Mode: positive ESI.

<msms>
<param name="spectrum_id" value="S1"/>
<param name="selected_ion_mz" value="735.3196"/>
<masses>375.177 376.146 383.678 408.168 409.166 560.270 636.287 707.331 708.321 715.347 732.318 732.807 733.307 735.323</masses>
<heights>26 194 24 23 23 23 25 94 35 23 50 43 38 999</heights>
<assignment>"" "" "" "" "" "" "" "C36H44N8NaO6+ (CO lost)" "" "" "" "" "" "C37H44N8NaO7+ (precursor)"</assignment>
</msms>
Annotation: [M+Na]+ of C37H44N8O7; a weak lead is Citrusin II, CC1NC(=O)C2CCCN2C(=O)CNC(=O)CNC(=O)C(Cc2c[nH]c3ccccc23)NC(=O)C(Cc2ccccc2)NC(=O)C2CCCN2C1=O or something close to it. This scan alone may not settle the call. tR 236 s.

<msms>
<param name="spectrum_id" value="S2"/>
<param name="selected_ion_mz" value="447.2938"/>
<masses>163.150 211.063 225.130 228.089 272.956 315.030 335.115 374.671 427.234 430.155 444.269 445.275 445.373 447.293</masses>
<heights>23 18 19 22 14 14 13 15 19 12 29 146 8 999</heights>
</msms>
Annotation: Tentative composition C21H44NaO8+. This ion alone may not settle the call. tR 259 s.

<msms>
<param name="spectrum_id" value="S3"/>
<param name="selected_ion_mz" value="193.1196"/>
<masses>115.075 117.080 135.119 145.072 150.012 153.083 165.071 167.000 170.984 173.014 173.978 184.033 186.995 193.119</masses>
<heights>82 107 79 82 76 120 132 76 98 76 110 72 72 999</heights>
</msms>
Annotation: Ion formula C10H18NaO2+; adduct and structure open. This ion alone may not settle the call. tR 190 s.

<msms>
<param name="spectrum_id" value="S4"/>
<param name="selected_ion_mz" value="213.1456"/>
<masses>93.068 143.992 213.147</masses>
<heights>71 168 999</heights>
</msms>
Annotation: Ion formula C10H22NaO3+; adduct and structure open. This ion alone may not settle the call. tR 225 s.

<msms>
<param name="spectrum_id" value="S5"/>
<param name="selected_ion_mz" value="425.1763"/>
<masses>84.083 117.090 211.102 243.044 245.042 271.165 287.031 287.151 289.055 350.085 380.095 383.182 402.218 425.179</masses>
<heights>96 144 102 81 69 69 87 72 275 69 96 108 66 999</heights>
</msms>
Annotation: Ion formula C19H30NaO9+; adduct and structure open. This scan alone may not settle the call. tR 248 s.

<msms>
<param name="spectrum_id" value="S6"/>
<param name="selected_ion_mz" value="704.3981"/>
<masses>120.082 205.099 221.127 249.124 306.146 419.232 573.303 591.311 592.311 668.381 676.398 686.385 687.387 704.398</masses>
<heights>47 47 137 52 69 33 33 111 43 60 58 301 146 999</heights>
<assignment>"C8H10N+" "C16H13+" "C12H17N2O2+" "C13H17N2O3+" "" "" "" "" "" "" "C33H54N7O8+ (CO lost)" "C34H52N7O8+ (H2O lost)" "" "C34H54N7O9+ (precursor)"</assignment>
</msms>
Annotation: Ion C34H54N7O9+, likely [M+H]+ of C34H53N7O9; structure open. Class: Carboxylic acids and derivatives. tR 268 s.

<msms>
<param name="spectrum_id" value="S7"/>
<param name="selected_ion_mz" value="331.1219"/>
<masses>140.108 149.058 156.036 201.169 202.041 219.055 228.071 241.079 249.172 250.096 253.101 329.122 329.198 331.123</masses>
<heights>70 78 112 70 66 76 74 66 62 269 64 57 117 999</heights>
<assignment>"" "" "" "" "" "" "" "C14H13N2S+ (C2H6N2O2 lost)" "" "C15H12N3O+ (CH7NOS lost)" "C12H17N2O2S+ (C4H2N2 lost)" "" "" "C16H19N4O2S+ (precursor)"</assignment>
</msms>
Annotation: Tentative composition C16H19N4O2S+. This ion alone may not settle the call. tR 205 s.

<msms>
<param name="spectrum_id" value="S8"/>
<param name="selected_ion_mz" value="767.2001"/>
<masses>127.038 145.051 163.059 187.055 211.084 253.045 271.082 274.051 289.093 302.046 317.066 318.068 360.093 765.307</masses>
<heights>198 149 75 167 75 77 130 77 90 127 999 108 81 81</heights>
<assignment>"C6H7O3+" "" "C6H11O5+" "" "" "" "C12H15O7+" "" "C12H17O8+" "" "C16H13O7+" "" "" ""</assignment>
</msms>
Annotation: Tentative composition C34H39O20+. tR 196 s.

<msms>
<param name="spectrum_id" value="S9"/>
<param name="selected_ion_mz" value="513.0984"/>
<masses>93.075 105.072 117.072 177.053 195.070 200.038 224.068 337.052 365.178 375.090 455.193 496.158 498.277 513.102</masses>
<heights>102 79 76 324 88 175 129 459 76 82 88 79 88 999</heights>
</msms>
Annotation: Tentative composition C23H22NaO12+. tR 192 s.

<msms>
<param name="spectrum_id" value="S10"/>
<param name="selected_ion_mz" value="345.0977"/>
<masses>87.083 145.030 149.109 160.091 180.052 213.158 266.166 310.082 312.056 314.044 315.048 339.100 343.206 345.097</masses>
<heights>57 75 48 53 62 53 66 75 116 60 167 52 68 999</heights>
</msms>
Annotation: Tentative composition C18H17O7+. tR 210 s.

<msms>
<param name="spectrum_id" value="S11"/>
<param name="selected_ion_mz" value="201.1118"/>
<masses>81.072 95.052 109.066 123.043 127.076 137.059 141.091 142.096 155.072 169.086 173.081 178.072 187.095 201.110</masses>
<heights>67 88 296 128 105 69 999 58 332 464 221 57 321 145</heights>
<assignment>"" "" "C7H9O+ (C3H8O3 lost)" "C7H7O2+ (C3H10O2 lost)" "C7H11O2+ (C3H6O2 lost)" "C8H9O2+ (C2H8O2 lost)" "C8H13O2+ (C2H4O2 lost)" "" "" "C9H13O3+ (CH4O lost)" "C8H13O4+ (C2H4 lost)" "" "C9H15O4+ (CH2 lost)" "C10H17O4+ (precursor)"</assignment>
</msms>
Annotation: Ion C10H17O4+, likely [M+H]+ of C10H16O4; structure open. tR 275 s.

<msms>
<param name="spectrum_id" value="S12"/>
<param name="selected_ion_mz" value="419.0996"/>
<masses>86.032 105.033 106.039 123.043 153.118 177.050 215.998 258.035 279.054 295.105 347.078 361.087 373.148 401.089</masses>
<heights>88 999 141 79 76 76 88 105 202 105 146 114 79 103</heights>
<assignment>"" "C7H5O+" "" "C7H7O2+" "" "" "" "" "" "" "C17H15O8+ (C3H4O2 lost)" "C18H17O8+ (C2H2O2 lost)" "" "C20H17O9+ (H2O lost)"</assignment>
</msms>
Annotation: Ion formula C20H19O10+; adduct and structure open. This scan alone may not settle the call. tR 196 s.

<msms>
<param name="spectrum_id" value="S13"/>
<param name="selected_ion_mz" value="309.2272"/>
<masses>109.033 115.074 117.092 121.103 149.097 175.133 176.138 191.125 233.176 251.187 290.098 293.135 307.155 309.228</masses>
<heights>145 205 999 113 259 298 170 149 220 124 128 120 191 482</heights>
<assignment>"" "C6H11O2+" "C6H13O2+" "" "C10H13O+" "C9H19O3+" "" "C9H19O4+" "C12H25O4+ (C3H8O2 lost)" "" "" "" "" "C15H33O6+ (precursor)"</assignment>
</msms>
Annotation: Ion C15H33O6+, likely [M+H]+ of C15H32O6; structure open. This scan alone may not settle the call. tR 186 s.
Possible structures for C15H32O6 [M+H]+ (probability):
- 0.22 PPG (5), CC(O)COC(C)COC(C)COC(C)COC(C)CO
- 0.06 CC(O)COC(C)COCC(C)OCC(C)OCC(C)O
- 0.04 OCCCOCCCOCCCOCCCOCCCO
- 0.68 other

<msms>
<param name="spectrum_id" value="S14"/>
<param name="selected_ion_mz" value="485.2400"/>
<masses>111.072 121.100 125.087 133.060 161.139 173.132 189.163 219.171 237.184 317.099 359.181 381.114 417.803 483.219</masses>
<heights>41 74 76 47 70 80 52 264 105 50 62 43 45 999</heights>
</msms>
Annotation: Tentative composition C24H37O10+. This scan alone may not settle the call. tR 227 s.

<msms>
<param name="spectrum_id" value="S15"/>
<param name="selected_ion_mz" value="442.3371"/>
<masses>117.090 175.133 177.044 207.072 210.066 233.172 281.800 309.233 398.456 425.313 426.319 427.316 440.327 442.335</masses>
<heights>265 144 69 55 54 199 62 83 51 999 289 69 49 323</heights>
<assignment>"C6H13O2+" "C9H19O3+" "" "" "" "C12H25O4+" "" "" "" "C21H45O8+ (NH3 lost)" "" "" "" "C21H48NO8+ (precursor)"</assignment>
</msms>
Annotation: Tentative composition C21H48NO8+. This ion alone may not settle the call. tR 257 s.

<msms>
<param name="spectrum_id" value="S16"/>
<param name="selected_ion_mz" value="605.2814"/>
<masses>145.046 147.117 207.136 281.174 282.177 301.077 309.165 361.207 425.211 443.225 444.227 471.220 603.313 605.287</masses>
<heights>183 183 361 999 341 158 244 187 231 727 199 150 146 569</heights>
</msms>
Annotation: Mass differences fit C6H10O5 to 443.225, C12H20O10 to 281.174. tR 204 s.

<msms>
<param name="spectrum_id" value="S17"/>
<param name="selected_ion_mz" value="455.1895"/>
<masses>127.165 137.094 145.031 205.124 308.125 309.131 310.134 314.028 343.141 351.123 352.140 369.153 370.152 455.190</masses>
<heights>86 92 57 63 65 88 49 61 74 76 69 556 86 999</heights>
<assignment>"" "C7H14NaO+" "" "" "" "" "" "" "" "C12H24NaO10+" "" "" "" "C20H32NaO10+ (precursor)"</assignment>
</msms>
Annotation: Ion C20H32NaO10+, likely [M+Na]+ of C20H32O10; structure open. This scan alone may not settle the call. tR 187 s.

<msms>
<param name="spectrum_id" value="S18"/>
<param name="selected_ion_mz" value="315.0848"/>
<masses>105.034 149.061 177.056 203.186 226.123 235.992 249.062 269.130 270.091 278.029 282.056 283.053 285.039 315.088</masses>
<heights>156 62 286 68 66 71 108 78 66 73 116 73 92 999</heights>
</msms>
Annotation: Tentative composition C17H15O6+. This scan alone may not settle the call. tR 203 s.

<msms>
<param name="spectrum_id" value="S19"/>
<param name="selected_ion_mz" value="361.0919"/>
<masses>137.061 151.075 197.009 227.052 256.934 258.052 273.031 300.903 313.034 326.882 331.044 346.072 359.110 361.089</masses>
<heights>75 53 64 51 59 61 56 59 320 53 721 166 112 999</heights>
<assignment>"" "C9H11O2+" "C8H5O6+" "" "" "" "" "" "C16H9O7+ (C2H8O lost)" "" "C16H11O8+ (C2H6 lost)" "" "" "C18H17O8+ (precursor)"</assignment>
</msms>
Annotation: Ion C18H17O8+, likely [M+H]+ of C18H16O8; structure open. tR 271 s.
Possible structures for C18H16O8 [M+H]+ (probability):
- 0.09 Sideritoflavone, COc1c(OC)c(O)c2c(=O)cc(-c3ccc(O)c(O)c3)oc2c1OC
- 0.04 COc1c(O)c(OC)c2c(=O)cc(-c3ccc(O)c(O)c3)oc2c1OC
- 0.03 5,2',5'-Trihydroxy-6,7,8-trimethoxyflavone, COc1c(OC)c(O)c2c(=O)cc(-c3cc(O)ccc3O)oc2c1OC
- 0.03 Tamadone, COc1c(OC)c(O)c2c(=O)cc(-c3ccc(O)cc3O)oc2c1OC
- 0.81 other

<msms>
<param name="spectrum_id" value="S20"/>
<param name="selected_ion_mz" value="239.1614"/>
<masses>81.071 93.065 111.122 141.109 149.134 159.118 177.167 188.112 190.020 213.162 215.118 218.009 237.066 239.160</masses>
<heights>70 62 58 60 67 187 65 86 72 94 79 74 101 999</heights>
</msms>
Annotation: Ion formula C12H24NaO3+; adduct and structure open. This ion alone may not settle the call. tR 260 s.

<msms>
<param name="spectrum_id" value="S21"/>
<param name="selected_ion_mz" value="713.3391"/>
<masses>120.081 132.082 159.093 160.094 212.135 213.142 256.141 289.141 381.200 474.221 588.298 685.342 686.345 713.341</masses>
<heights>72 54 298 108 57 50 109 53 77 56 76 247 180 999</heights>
<assignment>"C8H10N+" "" "" "" "C5H18N5O4+" "" "" "" "" "" "" "C36H45N8O6+ (CO lost)" "" "C37H45N8O7+ (precursor)"</assignment>
</msms>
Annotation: Ion C37H45N8O7+, likely [M+H]+ of C37H44N8O7; structure open. Class: Carboxylic acids and derivatives. This scan alone may not settle the call. tR 238 s.
Possible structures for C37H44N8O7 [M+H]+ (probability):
- 0.19 CC1NC(=O)CNC(=O)CNC(=O)C(Cc2ccccc2)NC(=O)C(Cc2c[nH]c3ccccc23)NC(=O)C2CCCN2C(=O)C2CCCN2C1=O (in silico)
- 0.81 other

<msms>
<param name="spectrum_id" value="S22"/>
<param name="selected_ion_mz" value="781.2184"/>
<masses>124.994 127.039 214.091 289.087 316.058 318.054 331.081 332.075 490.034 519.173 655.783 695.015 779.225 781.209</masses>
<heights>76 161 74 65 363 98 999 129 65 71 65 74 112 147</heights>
<assignment>"" "C6H7O3+" "" "C19H13O3+" "" "" "C17H15O7+" "" "" "C22H31O14+" "" "" "" "C35H41O20+ (precursor)"</assignment>
</msms>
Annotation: Tentative composition C35H41O20+. This scan alone may not settle the call. tR 225 s.

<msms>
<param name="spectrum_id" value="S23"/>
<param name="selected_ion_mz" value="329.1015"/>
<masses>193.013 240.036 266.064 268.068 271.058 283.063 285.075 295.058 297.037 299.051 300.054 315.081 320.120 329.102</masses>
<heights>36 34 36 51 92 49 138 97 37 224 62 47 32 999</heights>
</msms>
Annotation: Ion C18H17O6+, likely [M+H]+ of C18H16O6; structure open. tR 244 s.

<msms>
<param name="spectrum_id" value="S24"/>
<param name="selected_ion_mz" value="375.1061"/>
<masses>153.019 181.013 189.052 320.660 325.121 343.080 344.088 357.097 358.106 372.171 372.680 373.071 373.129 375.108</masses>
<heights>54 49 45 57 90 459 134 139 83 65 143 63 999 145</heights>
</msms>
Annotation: Ion formula C19H19O8+; adduct and structure open. This scan alone may not settle the call. Some main peaks are unassigned, so the spectrum may be mixed. tR 267 s.

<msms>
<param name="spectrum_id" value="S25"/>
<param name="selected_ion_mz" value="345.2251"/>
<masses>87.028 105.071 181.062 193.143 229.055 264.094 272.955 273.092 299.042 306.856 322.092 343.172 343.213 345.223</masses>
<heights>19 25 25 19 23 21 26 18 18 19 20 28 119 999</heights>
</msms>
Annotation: Ion formula C16H34NaO6+; adduct and structure open. This ion alone may not settle the call. tR 228 s.

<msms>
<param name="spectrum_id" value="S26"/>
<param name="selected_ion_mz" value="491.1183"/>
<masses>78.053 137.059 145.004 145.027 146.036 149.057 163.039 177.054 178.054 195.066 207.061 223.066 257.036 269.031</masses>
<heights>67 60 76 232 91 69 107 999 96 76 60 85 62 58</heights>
<assignment>"" "C8H9O2+" "" "C9H5O2+" "" "" "C9H7O3+" "C10H9O3+" "" "C10H11O4+" "" "" "" ""</assignment>
</msms>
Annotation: Tentative composition C23H23O12+. tR 190 s.

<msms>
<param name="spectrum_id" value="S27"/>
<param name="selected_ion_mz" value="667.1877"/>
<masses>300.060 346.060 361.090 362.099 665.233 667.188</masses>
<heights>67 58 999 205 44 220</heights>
<assignment>"" "" "C18H17O8+" "" "" "C30H35O17+ (precursor)"</assignment>
</msms>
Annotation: [M+H]+ of C30H34O17; a weak lead is COc1cc(-c2cc(=O)c3c(O)c(OC)c(O)c(OC)c3o2)ccc1OC1OC(COC(=O)CC(C)(O)CC(=O)O)C(O)C(O)C1O or something close to it. tR 214 s.
Possible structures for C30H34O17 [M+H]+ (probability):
- 0.13 COc1cc(-c2cc(=O)c3c(O)c(OC)c(OC4OC(COC(=O)CC(C)(O)CC(=O)O)C(O)C(O)C4O)c(OC)c3o2)ccc1O
- 0.09 COc1cc(-c2cc(=O)c3c(O)c(OC)c(O)c(OC)c3o2)ccc1OC1OC(COC(=O)CC(C)(O)CC(=O)O)C(O)C(O)C1O
- 0.07 COc1cc(-c2cc(=O)c3c(O)c(OC)c(OC4OC(COC(=O)CC(C)(O)CC(=O)O)C(O)C(O)C4O)cc3o2)cc(OC)c1O (in silico)
- 0.71 other

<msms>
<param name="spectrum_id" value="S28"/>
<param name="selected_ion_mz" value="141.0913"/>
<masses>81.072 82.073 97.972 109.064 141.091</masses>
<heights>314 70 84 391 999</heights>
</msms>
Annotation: Ion C8H13O2+, likely [M+H]+ of C8H12O2; structure open. tR 273 s.

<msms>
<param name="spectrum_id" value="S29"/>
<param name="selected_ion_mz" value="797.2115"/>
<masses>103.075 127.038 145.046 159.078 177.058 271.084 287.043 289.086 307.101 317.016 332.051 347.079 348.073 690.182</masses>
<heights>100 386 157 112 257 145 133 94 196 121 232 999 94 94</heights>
<assignment>"C5H11O2+" "C6H7O3+" "" "" "" "" "" "C19H13O3+" "C12H19O9+" "" "" "C10H19O13+" "" ""</assignment>
</msms>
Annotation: Ion C35H41O21+, likely [M+H]+ of C35H40O21; structure open. This scan alone may not settle the call. tR 201 s.

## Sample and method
Source: Citrus sinensis
MS platform: maXis 4G
Sample: material: leaf; extract: ethanol (100%)
Title: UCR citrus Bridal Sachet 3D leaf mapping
Keywords: citrus, orange, HLB, greening, leaf
